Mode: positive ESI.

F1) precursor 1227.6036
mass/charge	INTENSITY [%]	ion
127.0380	21	C6H7O3+
145.0483	70	C6H9O4+
163.0596	100	C6H11O5+
255.2105	68	C19H27+
256.2115	19
273.2203	82	C19H29O+
274.2239	17
325.1117	73	C12H21O10+
399.3261	20	C27H43O2+
417.3381	96	C27H45O3+
418.3399	23
579.3873	51
580.3935	22
1227.6033	36	C57H95O28+ (precursor)
-> [M+H-H2O]+ of C57H96O29; a weak lead is CC(CCC1(O)OC2CC3C4CCC5CC(OC6OC(CO)C(OC7OC(CO)C(O)C(OC8OC(CO)C(O)C(O)C8O)C7OC7OC(CO)C(O)C(O)C7O)C(O)C6O)CCC5(C)C4CCC3(C)C2C1C)COC1OC(CO)C(O)C(O)C1O or something close to it. Class: Steroids and steroid derivatives. Confidence 0.52. RT = 265 s

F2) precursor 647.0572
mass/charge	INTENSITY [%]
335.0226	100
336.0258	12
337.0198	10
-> Formula candidates: C20H23O24+ 0.18. RT = 59 s

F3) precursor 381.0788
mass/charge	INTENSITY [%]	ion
85.0267	9
116.0694	40
130.0481	12
138.0561	10
143.0184	23	C2H7O7+
147.0754	16
155.0197	14
161.0281	15
173.0296	32	C3H9O8+
200.0456	28
203.0513	100	C6H12NaO6+
219.0248	9	C9H8NaO5+
233.0488	11	C5H13O10+
381.0782	65	C15H18NaO10+ (precursor)
-> Tentative composition C15H18NaO10+. A better scan would help confirm this. Confidence 0.84. RT = 16 s

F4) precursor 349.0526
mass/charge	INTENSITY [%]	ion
89.0378	6	C7H5+
117.0330	15	C8H5O+
123.0410	6	C5H8NaO2+
145.0283	71	C9H5O2+
149.0584	12	C9H9O2+
173.0056	10	C4H6NaO6+
177.0533	100
178.0589	11
191.0678	11
194.0567	6
199.0353	23	C10H8NaO3+
217.0504	8	C12H9O4+
259.0614	6
260.0620	12
-> [M+Na]+ of C14H14O9; a weak lead is Fertaric acid, COc1cc(C=CC(=O)OC(C(=O)O)C(O)C(=O)O)ccc1O or something close to it. Class: Cinnamic acids and derivatives. Confidence 0.50. RT = 197 s.
Ranked candidates for C14H14O9 [M+Na]+: Fertaric acid, COc1cc(C=CC(=O)OC(C(=O)O)C(O)C(=O)O)ccc1O: 0.23 | COc1ccc(C=CC(=O)OC(C(=O)O)C(O)C(=O)O)cc1O (in silico): 0.07 | none of these: 0.70

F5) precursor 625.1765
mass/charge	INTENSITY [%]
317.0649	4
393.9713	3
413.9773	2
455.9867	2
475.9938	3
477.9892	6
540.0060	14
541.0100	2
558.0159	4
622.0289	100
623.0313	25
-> Composition C28H33O16+; not identified further. Some main peaks are unassigned, so the spectrum may be mixed. RT = 248 s

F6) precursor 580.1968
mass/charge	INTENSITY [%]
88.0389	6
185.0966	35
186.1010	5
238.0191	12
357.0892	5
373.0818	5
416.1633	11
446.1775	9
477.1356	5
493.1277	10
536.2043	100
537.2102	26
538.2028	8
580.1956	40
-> Mass differences fit CO2 to 536.2043. Fragments with one fitting formula: 88.0389 C3H6NO2+. Formula candidates: C22H34N3O15+ 0.10. RT = 30 s

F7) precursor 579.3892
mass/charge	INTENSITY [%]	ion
115.0741	7	C6H11O2+
145.0484	5	C6H9O4+
147.1174	12	C11H15+
161.1311	6	C12H17+
173.1309	7	C13H17+
209.0784	5	C11H13O4+
255.2099	56	C19H27+
256.2126	11
271.2029	8	C19H27O+
273.2207	100	C19H29O+
274.2242	21
417.3350	17	C27H45O3+
418.3411	5
579.3867	5	C33H55O8+ (precursor)
-> [M+H]+ of C33H54O8; a weak lead is Timosaponin a1, CC1CCC2(OC1)OC1CC3C4CCC5CC(OC6OC(CO)C(O)C(O)C6O)CCC5(C)C4CCC3(C)C1C2C or something close to it. Confidence 0.70. RT = 270 s.
Ranked candidates: Timosaponin a1, CC1CCC2(OC1)OC1CC3C4CCC5CC(OC6OC(CO)C(O)C(O)C6O)CCC5(C)C4CCC3(C)C1C2C as [M+H]+: 0.20 | Asparagoside B, CC(CCC1(O)OC2CC3C4CCC5CC(O)CCC5(C)C4CCC3(C)C2C1C)COC1OC(CO)C(O)C(O)C1O as [M+H-H2O]+: 0.07 | none of these: 0.73

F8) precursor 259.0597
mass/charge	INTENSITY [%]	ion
107.0862	6
117.0696	7
131.0007	8
145.0676	7
147.0438	21	C9H7O2+
148.0526	7
161.0580	22	C10H9O2+ (C4H2O3 lost)
173.0610	7
189.0539	12	C11H9O3+ (C3H2O2 lost)
190.0609	100
191.0650	13
205.0176	8
213.0542	10	C13H9O3+ (CH2O2 lost)
259.0566	29	C14H11O5+ (precursor)
-> Tentative composition C14H11O5+. Confidence 0.73. RT = 185 s

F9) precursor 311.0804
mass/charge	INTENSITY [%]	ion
92.0491	19	C6H6N+ from *c1ccc(N)cc1
108.0437	40	C6H6NO+
127.0491	4
141.0526	5
154.0604	11	C6H8N3O2+ from *Nc1cc(OC)nc(OC)n1
155.0685	6
156.0105	36	C6H6NO2S+ from *S(=O)(=O)c1ccc(N)cc1
156.0760	100	C6H10N3O2+ from *Nc1cc(OC)nc(OC)n1
157.0784	7
173.0577	9
218.0223	9	C6H8N3O4S+ from *S(=O)(=O)Nc1cc(OC)nc(OC)n1
230.0794	4
245.1023	10	C12H13N4O2+ (H2O2S lost)
311.0803	14	C12H15N4O4S+ (precursor)
-> [M+H]+ of C12H14N4O4S, probably Sulfadimethoxine, COc1cc(NS(=O)(=O)c2ccc(N)cc2)nc(OC)n1. Confidence 0.79. RT = 262 s.
Ranked candidates for C12H14N4O4S [M+H]+: Sulfadimethoxine, COc1cc(NS(=O)(=O)c2ccc(N)cc2)nc(OC)n1: 0.79 | sulphamoprine, COc1cc(OC)nc(NS(=O)(=O)c2ccc(N)cc2)n1: 0.09 | Sulfadoxine, COc1ncnc(NS(=O)(=O)c2ccc(N)cc2)c1OC: 0.05 | none of these: 0.07

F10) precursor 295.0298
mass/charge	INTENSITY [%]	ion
69.0314	4
85.0277	8	C4H5O2+
97.0283	9	C5H5O2+
99.0438	2
104.9820	100
105.9839	5
106.9780	10	C2H3O3S+
109.0282	5	C6H5O2+
127.0380	14	C6H7O3+
132.9763	14
139.0386	3
145.0481	4
237.1070	2
-> Tentative composition C10H15O6S2+. A better scan would help confirm this. Confidence 0.73. RT = 61 s

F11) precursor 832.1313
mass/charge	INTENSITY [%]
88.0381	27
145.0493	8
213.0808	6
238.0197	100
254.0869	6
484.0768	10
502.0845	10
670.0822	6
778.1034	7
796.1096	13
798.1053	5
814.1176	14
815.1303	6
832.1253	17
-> Mass differences fit H2O to 814.1176, 2 H2O to 796.1096. Fragments with one fitting formula: 88.0381 C3H6NO2+. RT = 212 s

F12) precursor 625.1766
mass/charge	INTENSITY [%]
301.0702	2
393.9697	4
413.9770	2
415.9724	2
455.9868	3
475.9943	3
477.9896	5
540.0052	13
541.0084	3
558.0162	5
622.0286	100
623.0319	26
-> Composition C28H33O16+; not identified further. Some main peaks are unassigned, so the spectrum may be mixed. RT = 220 s

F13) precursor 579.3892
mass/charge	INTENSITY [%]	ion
115.0743	4	C6H11O2+
145.1004	2
147.1163	6	C11H15+
159.1156	4	C12H15+
161.1324	5	C12H17+
167.1059	3
173.1333	3
255.2102	44	C19H27+
256.2133	10
273.2206	100	C19H29O+
274.2242	21
417.3362	20	C27H45O3+
418.3402	7
579.3920	8	C33H55O8+ (precursor)
-> Likely Timosaponin a1, CC1CCC2(OC1)OC1CC3C4CCC5CC(OC6OC(CO)C(O)C(O)C6O)CCC5(C)C4CCC3(C)C1C2C or a close isomer (C33H54O8, [M+H]+). Confidence 0.72. RT = 269 s.
Ranked candidates: Timosaponin a1, CC1CCC2(OC1)OC1CC3C4CCC5CC(OC6OC(CO)C(O)C(O)C6O)CCC5(C)C4CCC3(C)C1C2C as [M+H]+: 0.20 | Asparagoside B, CC(CCC1(O)OC2CC3C4CCC5CC(O)CCC5(C)C4CCC3(C)C2C1C)COC1OC(CO)C(O)C(O)C1O as [M+H-H2O]+: 0.07 | none of these: 0.73

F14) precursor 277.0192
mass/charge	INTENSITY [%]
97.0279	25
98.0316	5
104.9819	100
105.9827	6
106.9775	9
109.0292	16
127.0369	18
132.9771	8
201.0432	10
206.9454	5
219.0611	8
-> Formula candidates: C6H11N2NaO7P+ 0.18. RT = 101 s

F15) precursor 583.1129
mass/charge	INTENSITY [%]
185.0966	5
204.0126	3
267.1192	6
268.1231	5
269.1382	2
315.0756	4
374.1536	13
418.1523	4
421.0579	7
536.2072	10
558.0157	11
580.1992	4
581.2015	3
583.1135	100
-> Mass differences fit C6H10O5 to 421.0579. RT = 62 s

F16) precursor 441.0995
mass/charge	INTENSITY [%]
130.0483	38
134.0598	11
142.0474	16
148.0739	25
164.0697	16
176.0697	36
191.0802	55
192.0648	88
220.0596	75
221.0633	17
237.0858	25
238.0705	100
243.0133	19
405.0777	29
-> Mass differences fit 2 H2O to 405.0777. Formula candidates: C15H25N2O9S2+ 0.16. RT = 65 s

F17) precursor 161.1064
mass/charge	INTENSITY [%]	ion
89.0373	4
91.0534	8	C7H7+ (C3H6N2 lost)
115.0533	26	C9H7+ (CH6N2 lost)
116.0568	8
117.0685	23	C9H9+ (CH4N2 lost)
118.0625	6
127.0549	4
128.0598	5
143.0716	32
144.0796	100	C10H10N+ (NH3 lost)
145.0843	4
155.0573	9
-> [M+H]+ of C10H12N2, probably Tryptamine, NCCc1c[nH]c2ccccc12. Class: Indoles and derivatives. A better scan would help confirm this. Confidence 0.77. RT = 82 s.
Ranked candidates for C10H12N2 [M+H]+: Tryptamine, NCCc1c[nH]c2ccccc12: 0.77 | none of these: 0.23

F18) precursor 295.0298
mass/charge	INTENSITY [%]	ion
69.0321	3
85.0281	12	C4H5O2+
97.0278	10	C5H5O2+
104.9821	100
105.9841	5
106.9781	5	C2H3O3S+
109.0268	4
127.0362	6
132.9760	11
139.0409	2
145.0484	3
150.9870	3
-> Tentative composition C10H15O6S2+. A better scan would help confirm this. Confidence 0.75. RT = 63 s

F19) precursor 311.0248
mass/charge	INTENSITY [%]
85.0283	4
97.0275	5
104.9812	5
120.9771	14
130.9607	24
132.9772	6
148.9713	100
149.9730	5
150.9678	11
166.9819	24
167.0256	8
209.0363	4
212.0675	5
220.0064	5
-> Likely inorganic or metal-containing ion. Confidence 0.80. RT = 25 s

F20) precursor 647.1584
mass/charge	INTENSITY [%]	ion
185.0398	2	C6H10NaO5+
317.0634	9
318.0696	2
331.0997	39
332.1040	4
338.0392	9
339.0470	10
340.0532	2
355.0156	2
391.0291	3
501.1014	3
517.0640	2
645.1075	2
647.1584	100	C28H32NaO16+ (precursor)
-> Ion C28H32NaO16+, likely [M+Na]+ of C28H32O16; structure open. Class: Flavonoids. Confidence 0.96. RT = 244 s.
Ranked candidates for C28H32O16 [M+Na]+: Isorhamnetin 3-O-neohesperidoside, COc1cc(-c2oc3cc(O)cc(O)c3c(=O)c2OC2OC(CO)C(O)C(O)C2OC2OC(C)C(O)C(O)C2O)ccc1O: 0.06 | 7-O-Methylrutin, COc1cc(O)c2c(=O)c(OC3OC(COC4OC(C)C(O)C(O)C4O)C(O)C(O)C3O)c(-c3ccc(O)c(O)c3)oc2c1: 0.04 | none of these: 0.90

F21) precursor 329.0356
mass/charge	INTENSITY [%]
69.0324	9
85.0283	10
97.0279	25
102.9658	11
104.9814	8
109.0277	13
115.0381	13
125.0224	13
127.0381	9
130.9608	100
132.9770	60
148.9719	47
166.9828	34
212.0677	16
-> Mass differences fit C6H10O5 to 166.9828, C6H12O6 to 148.9719. Fragments with one fitting formula: 85.0283 C4H5O2+. Formula candidates: C10H17O8S2+ 0.08. RT = 26 s

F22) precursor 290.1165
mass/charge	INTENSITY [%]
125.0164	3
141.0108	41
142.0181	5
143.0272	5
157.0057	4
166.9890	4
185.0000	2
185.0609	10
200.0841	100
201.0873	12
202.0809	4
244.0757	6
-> Formula candidates: C11H20N3O4S+ 0.19. RT = 24 s

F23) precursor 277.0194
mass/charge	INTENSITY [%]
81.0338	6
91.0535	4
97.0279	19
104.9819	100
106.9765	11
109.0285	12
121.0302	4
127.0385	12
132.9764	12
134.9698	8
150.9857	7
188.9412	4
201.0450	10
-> Formula candidates: C6H11N2NaO7P+ 0.09. RT = 58 s

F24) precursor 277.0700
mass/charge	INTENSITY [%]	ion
151.0375	10	C8H7O3+
161.0594	5	C10H9O2+
191.0696	2
215.0705	4
217.0487	100	C12H9O4+ (C2H4O2 lost)
218.0518	11
233.0801	16	C13H13O4+ (CO2 lost)
-> Composition C14H13O6+; not identified further. A better scan would help confirm this. Confidence 0.94. RT = 210 s

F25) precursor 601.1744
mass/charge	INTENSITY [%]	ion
191.0680	9	C11H11O3+
193.0493	3
217.0457	15
231.0642	17	C13H11O4+
235.0600	22	C12H11O5+
259.0601	100	C14H11O5+
260.0633	17
277.0693	23	C14H13O6+
278.0729	3
287.1100	8	C13H19O7+
329.0546	4
335.0261	3
-> Tentative composition C26H33O16+. Confidence 0.73. RT = 104 s

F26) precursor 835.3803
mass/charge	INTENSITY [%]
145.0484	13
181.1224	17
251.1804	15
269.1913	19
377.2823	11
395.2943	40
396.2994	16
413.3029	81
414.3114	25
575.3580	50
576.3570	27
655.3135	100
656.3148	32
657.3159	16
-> Mass differences fit C6H12O6 to 655.3135. RT = 256 s

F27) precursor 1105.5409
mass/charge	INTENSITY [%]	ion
145.0480	7	C6H9O4+
163.0603	10	C6H11O5+
189.0761	4	C8H13O5+
255.2086	9	C19H27+
273.2204	9	C19H29O+
325.1118	5	C12H21O10+
415.3198	3	C27H43O3+
417.3373	8	C27H45O3+
1046.4235	4
1065.5551	6
1066.5381	5
1087.5334	5	C53H83O23+ (H2O lost)
1103.5376	7
1105.5416	100	C53H85O24+ (precursor)
-> Tentative composition C53H85O24+. Confidence 0.61. RT = 269 s.
Ranked candidates for C53H84O24 [M+H]+: Camellidin II, CC1(C)CCC2C(=O)CC3(C)C(=CCC4C5(C)CCC(OC6OC(C(=O)O)C(O)C(OC7OC(CO)C(O)C(O)C7OC7OC(CO)C(O)C(O)C7O)C6OC6OC(CO)C(O)C(O)C6O)C(C)(C)C5CCC43C)C2(O)C1: 0.06 | Camellioside a, CC1(C)CCC2(O)C(=O)CC3(C)C(=CCC4C5(C)CCC(OC6OC(C(=O)O)C(O)C(OC7OC(CO)C(O)C(O)C7OC7OC(CO)C(O)C(O)C7O)C6OC6OC(CO)C(O)C(O)C6O)C(C)(C)C5CCC43C)C2C1: 0.05 | Saponarioside L, CC1(C)CCC2(C(=O)OC3OC(COC4OC(CO)C(O)C(O)C4O)C(O)C(OC4OC(CO)C(O)C(O)C4O)C3O)CCC3(C)C(=CCC4C5(C)CCC(OC6OCC(O)C(O)C6O)C(C)(C(=O)O)C5CCC43C)C2C1: 0.05 | none of these: 0.84

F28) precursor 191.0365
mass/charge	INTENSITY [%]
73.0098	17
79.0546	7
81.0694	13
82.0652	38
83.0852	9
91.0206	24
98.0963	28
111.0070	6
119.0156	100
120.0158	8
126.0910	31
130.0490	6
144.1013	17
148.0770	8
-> Fragments with one fitting formula: 83.0852 C6H11+, 79.0546 C6H7+. RT = 21 s

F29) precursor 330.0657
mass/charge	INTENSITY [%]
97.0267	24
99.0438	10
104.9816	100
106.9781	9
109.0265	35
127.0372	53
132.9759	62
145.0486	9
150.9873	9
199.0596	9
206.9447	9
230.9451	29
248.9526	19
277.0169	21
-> Formula candidates: C13H16NO7S+ 0.34. RT = 66 s

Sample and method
Source given for the study: food metagenome
Acquired on: maXis
Extract: ethanol
Material: food and beverage
Method: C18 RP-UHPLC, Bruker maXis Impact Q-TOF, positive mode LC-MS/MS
Dataset: Global Foodomics dataset 3500
